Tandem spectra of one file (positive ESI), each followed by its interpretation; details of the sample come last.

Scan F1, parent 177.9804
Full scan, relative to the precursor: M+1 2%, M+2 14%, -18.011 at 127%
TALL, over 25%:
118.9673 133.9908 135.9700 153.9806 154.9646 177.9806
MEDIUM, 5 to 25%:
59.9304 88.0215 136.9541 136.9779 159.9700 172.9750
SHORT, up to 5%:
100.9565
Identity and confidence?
Reads as inorganic or metal-containing ion. Estimated probability 0.80. RT = 1541 s

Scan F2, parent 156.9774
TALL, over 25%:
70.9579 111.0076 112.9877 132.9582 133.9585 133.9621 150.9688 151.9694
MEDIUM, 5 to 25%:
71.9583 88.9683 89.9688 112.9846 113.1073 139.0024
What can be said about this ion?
Reads as inorganic or metal-containing ion. Estimated probability 0.80. The spectrum may be mixed. RT = 1492 s

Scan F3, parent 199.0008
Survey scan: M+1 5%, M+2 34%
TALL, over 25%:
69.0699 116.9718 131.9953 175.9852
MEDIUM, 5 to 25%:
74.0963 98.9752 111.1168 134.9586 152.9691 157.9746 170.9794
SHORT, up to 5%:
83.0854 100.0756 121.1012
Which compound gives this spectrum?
Reads as inorganic or metal-containing ion. Estimated probability 0.80. RT = 1543 s

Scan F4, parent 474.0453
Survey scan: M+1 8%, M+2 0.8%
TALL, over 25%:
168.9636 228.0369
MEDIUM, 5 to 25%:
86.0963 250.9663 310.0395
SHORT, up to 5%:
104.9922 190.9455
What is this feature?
Fragments with one fitting formula: 86.0963 C5H12N+. RT = 1217 s

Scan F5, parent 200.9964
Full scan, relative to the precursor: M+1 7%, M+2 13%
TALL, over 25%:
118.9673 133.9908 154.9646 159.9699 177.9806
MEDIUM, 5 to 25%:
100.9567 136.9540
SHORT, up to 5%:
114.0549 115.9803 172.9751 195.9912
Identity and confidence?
Reads as inorganic or metal-containing ion. Estimated probability 0.80. RT = 1306 s

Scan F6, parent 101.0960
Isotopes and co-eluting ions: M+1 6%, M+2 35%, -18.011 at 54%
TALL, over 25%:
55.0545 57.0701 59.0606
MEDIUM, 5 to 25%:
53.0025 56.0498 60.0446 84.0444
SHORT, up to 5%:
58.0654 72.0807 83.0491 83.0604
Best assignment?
Ion C6H13O+, likely [M+H]+ of C6H12O; structure open. Class: Organooxygen compounds. Estimated probability 0.90. RT = 1464 s.
Ranked candidates: n-Butyl vinyl ether, C=COCCCC as [M+H]+, p=0.16; 2-Butoxyethanol, CCCCOCCO as [M+H-H2O]+, p=0.04; 1-ethenoxy-2-methylpropane, C=COCC(C)C as [M+H]+, p=0.04; 3-methylpentanal, CCC(C)CC=O as [M+H]+, p=0.03; 3,3-Dimethylbutyraldehyde, CC(C)(C)CC=O as [M+H]+, p=0.03; something else, p=0.70
Assigned peaks: 57.0701 C4H9+; 55.0545 C4H7+

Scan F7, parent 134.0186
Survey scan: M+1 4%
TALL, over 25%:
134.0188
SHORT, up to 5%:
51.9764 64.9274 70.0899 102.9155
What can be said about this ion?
Reads as inorganic or metal-containing ion. Estimated probability 0.65. RT = 1054 s

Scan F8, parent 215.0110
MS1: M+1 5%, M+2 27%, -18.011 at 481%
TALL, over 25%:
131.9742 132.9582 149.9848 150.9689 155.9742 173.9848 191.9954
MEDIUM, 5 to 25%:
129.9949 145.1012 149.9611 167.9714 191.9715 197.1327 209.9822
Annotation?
Reads as inorganic or metal-containing ion. Estimated probability 0.80. RT = 1401 s

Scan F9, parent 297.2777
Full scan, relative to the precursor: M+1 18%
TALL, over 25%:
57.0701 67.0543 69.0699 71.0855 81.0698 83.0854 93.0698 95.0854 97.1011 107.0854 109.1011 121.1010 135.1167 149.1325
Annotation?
Tentatively the lipid FA 18:1 methyl ester (C19H36O2, [M+H]+). Estimated probability 0.65. RT = 1343 s.
Assigned peaks: 149.1325 C11H17+; 135.1167 C10H15+; 121.1010 C9H13+; 109.1011 C8H13+; 107.0854 C8H11+; 97.1011 C7H13+; 95.0854 C7H11+; 93.0698 C7H9+; 83.0854 C6H11+; 81.0698 C6H9+; 71.0855 C5H11+; 69.0699 C5H9+; 67.0543 C5H7+; 57.0701 C4H9+

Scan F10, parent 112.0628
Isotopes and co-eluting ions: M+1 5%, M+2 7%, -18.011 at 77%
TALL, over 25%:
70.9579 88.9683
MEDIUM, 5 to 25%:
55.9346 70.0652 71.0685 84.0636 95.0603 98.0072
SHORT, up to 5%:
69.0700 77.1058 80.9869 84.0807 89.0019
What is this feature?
Fragments with one fitting formula: 95.0603 C5H7N2+, 70.0652 C4H8N+. RT = 1315 s

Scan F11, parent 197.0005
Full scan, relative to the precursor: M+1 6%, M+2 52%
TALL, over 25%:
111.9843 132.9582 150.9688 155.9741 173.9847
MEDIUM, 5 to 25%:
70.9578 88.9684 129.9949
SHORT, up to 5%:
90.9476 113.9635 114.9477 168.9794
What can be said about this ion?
Reads as inorganic or metal-containing ion. Estimated probability 0.80. RT = 1516 s

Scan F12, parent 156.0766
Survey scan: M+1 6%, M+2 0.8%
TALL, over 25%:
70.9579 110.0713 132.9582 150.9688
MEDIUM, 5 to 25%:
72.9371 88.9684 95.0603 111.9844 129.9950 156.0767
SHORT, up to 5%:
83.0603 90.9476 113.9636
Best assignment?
Composition C6H10N3O2+; not identified further. A better scan would help confirm this. Much of the strong signal is not assigned to this ion. RT = 1325 s

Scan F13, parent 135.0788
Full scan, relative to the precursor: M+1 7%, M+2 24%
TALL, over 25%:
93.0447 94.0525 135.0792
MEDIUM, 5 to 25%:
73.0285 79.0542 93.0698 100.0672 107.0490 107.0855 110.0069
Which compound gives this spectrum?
Fragments with one fitting formula: 107.0855 C8H11+, 107.0490 C7H7O+, 93.0698 C7H9+, 93.0447 C5H5N2+, 79.0542 C6H7+. RT = 1328 s

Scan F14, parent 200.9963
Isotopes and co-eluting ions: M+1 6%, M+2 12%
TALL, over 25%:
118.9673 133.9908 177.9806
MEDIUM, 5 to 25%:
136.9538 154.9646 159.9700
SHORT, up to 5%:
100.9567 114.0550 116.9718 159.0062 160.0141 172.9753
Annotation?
Reads as inorganic or metal-containing ion. Estimated probability 0.80. RT = 1389 s

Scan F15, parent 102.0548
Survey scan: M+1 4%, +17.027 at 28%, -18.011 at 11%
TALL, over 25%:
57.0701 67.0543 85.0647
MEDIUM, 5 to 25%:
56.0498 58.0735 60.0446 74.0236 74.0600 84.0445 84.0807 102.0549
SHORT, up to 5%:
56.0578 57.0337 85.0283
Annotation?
Composition C4H8NO2+; not identified further. May be an in-source fragment. Much of the strong signal is not assigned to this ion. RT = 1359 s

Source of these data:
Species: Mus musculus
Mass spectrometer: Thermo Exactive Plus Orbitrap
Genotype: wild type
Method: HILIC, positive mode
Treatment: cystine starvation plus LPS
Material: bone marrow-derived macrophages
Time: 9 h
Run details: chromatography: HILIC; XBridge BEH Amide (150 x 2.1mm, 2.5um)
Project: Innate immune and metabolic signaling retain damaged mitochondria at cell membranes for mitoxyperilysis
